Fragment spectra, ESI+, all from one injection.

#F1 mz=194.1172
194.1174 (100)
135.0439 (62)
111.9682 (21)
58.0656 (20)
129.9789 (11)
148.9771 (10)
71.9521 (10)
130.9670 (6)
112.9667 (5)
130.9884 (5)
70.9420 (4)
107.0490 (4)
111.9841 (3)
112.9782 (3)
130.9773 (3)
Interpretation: Tentatively (4-carboxyphenyl)methyl-trimethylazanium, C[N+](C)(C)Cc1ccc(C(=O)O)cc1 (C11H16NO2, [M]+). It comes off at 7.3 min.
Annotated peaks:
m/z 58.0656 C3H8N+ loss of C8H8O2
m/z 107.0490 C7H7O+ loss of C4H9NO
m/z 135.0439 C8H7O2+ loss of C3H9N
m/z 194.1174 C11H16NO2+ (precursor)
Ranked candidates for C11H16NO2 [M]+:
(4-carboxyphenyl)methyl-trimethylazanium, C[N+](C)(C)Cc1ccc(C(=O)O)cc1, p=0.53
other, p=0.47

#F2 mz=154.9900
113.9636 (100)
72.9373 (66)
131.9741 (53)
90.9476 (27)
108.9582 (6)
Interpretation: Likely inorganic or metal-containing ion. It comes off at 7.2 min.

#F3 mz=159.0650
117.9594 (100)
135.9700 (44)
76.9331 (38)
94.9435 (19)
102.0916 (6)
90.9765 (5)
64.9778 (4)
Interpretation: Likely inorganic or metal-containing ion. It comes off at 7.6 min.

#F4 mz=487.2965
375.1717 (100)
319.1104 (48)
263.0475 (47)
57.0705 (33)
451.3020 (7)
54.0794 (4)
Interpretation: Tentatively CC(C)(C)c1cc2c(c(C(C)(C)C)c1)OP(=O)(O)Oc1c(cc(C(C)(C)C)cc1C(C)(C)C)C2 (C29H43O4P, [M+H]+). It comes off at 7.6 min.
Annotated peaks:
m/z 57.0705 C4H9+
m/z 263.0475 C13H12O4P+
m/z 375.1717 C21H28O4P+ loss of C8H16
Ranked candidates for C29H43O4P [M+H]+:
CC(C)(C)c1cc2c(c(C(C)(C)C)c1)OP(=O)(O)Oc1c(cc(C(C)(C)C)cc1C(C)(C)C)C2, p=0.52
CC(C)(C)c1ccc2c(C(C)(C)C)c1Cc1c(C(C)(C)C)ccc(c1C(C)(C)C)OP(=O)(O)O2, p=0.04
COP1(=O)Oc2c(cc(C(C)(C)C)cc2C(C)(C)C)-c2cc(C(C)(C)C)cc(C(C)(C)C)c2O1, p=0.04
CC(C)(C)c1cc2c(c(C(C)(C)C)c1)Cc1c(cc(C(C)(C)C)cc1C(C)(C)C)OP(=O)(O)O2, p=0.04
other, p=0.36

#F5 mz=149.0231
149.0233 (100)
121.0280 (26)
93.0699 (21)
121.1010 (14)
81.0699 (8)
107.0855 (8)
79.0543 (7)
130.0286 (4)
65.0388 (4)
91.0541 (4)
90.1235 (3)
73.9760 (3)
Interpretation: Ion formula C8H5O3+; adduct and structure open. It comes off at 7.2 min.

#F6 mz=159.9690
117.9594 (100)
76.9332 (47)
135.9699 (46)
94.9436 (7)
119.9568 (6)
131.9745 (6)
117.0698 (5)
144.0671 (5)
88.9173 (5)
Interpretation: Likely inorganic or metal-containing ion. It comes off at 7.2 min.

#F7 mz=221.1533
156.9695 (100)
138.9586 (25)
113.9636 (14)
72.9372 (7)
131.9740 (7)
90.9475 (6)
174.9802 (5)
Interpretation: Ion formula C14H21O2+; adduct and structure open. This scan alone may not settle the call. Some main peaks are unassigned, so the spectrum may be mixed. It comes off at 7.3 min.

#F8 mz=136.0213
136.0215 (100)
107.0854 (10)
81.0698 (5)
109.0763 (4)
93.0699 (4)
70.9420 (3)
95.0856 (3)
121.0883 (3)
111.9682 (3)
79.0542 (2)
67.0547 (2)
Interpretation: Likely inorganic or metal-containing ion. This scan alone may not settle the call. It comes off at 7.4 min.

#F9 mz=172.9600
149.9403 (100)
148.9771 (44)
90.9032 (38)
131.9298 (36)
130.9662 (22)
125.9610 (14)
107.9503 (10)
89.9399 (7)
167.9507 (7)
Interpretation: Likely inorganic or metal-containing ion. It comes off at 7.3 min.

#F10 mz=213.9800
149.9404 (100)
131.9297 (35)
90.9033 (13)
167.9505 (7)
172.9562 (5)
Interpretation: Likely inorganic or metal-containing ion. It comes off at 7.4 min.

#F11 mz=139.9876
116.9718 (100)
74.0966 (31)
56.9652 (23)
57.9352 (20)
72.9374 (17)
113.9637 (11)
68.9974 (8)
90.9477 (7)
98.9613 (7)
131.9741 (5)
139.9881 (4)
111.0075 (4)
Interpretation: Likely inorganic or metal-containing ion. It comes off at 7.3 min.

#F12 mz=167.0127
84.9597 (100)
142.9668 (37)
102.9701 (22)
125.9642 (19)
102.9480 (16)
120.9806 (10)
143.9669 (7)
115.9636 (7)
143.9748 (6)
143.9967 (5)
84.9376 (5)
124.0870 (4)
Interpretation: Likely inorganic or metal-containing ion. It comes off at 7.4 min.

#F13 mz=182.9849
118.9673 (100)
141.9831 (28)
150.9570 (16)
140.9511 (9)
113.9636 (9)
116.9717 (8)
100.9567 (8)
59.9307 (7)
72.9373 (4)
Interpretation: Likely inorganic or metal-containing ion. It comes off at 7.6 min.

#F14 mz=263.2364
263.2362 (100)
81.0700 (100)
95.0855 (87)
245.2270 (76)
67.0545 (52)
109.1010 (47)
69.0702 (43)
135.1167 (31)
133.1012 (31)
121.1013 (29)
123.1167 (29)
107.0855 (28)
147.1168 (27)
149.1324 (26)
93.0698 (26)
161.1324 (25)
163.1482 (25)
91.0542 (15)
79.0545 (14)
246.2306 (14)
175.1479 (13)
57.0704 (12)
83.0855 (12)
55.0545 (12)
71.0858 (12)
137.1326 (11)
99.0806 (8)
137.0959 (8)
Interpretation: Ion formula C18H31O+; adduct and structure open. Class: Fatty Acyls. It comes off at 7.3 min.
Annotated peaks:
m/z 55.0545 C4H7+
m/z 57.0704 C4H9+
m/z 67.0545 C5H7+ loss of C13H24O
m/z 69.0702 C5H9+ loss of C13H22O
m/z 71.0858 C5H11+ loss of C13H20O
m/z 79.0545 C6H7+ loss of C12H24O
m/z 81.0700 C6H9+ loss of C12H22O
m/z 83.0855 C6H11+ loss of C12H20O
m/z 91.0542 C7H7+ loss of C11H24O
m/z 93.0698 C7H9+ loss of C11H22O
m/z 95.0855 C7H11+ loss of C11H20O
m/z 99.0806 C6H11O+ loss of C12H20
m/z 107.0855 C8H11+ loss of C10H20O
m/z 109.1010 C8H13+ loss of C10H18O
m/z 121.1013 C9H13+ loss of C9H18O
m/z 123.1167 C9H15+ loss of C9H16O
m/z 133.1012 C10H13+ loss of C8H18O
m/z 135.1167 C10H15+ loss of C8H16O
m/z 137.0959 C9H13O+ loss of C9H18
m/z 137.1326 C10H17+ loss of C8H14O
m/z 147.1168 C11H15+ loss of C7H16O
m/z 149.1324 C11H17+ loss of C7H14O
m/z 161.1324 C12H17+ loss of C6H14O
m/z 163.1482 C12H19+ loss of C6H12O
m/z 175.1479 C13H19+ loss of C5H12O
m/z 245.2270 C18H29+ loss of H2O
m/z 263.2362 C18H31O+ (precursor)

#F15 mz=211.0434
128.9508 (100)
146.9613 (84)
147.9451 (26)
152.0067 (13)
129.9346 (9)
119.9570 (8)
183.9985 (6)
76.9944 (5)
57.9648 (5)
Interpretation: Likely inorganic or metal-containing ion. It comes off at 7.5 min.

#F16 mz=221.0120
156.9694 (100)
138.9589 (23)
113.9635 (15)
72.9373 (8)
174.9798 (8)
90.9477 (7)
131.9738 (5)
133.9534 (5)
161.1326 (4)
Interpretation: Likely inorganic or metal-containing ion. It comes off at 7.5 min.

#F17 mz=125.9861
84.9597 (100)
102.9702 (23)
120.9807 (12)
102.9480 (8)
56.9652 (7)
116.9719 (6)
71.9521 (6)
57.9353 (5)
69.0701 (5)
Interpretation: Likely inorganic or metal-containing ion. It comes off at 7.3 min.

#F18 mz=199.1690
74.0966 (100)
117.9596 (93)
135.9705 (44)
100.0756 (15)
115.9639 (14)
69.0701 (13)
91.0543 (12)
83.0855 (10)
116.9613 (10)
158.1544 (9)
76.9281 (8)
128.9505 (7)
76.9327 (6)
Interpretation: C12H23O2+; most likely C12H22O2 as [M+H]+. No structure assigned. Some main peaks are unassigned, so the spectrum may be mixed. It comes off at 7.2 min.

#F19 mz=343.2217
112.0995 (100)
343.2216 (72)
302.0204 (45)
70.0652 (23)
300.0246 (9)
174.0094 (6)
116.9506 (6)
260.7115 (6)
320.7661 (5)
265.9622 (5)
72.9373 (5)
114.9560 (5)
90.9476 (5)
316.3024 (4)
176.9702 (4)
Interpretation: Ion formula probably C17H31N2O5+. Class: Carboxylic acids and derivatives. This scan alone may not settle the call. It comes off at 7.6 min.
Annotated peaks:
m/z 70.0652 C4H8N+
m/z 343.2216 C17H31N2O5+ (precursor)

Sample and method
Source: Homo sapiens
Mass spectrometer: Q Exactive
Run details: sampling clock time: 11:15; material: blood plasma; clinical group: sleep deprivation; extract: methanol-water (4:1); time: Visit2; method: C18 positive mode Q Exactive
Study: ONR Primary - Human-Plasma
Repository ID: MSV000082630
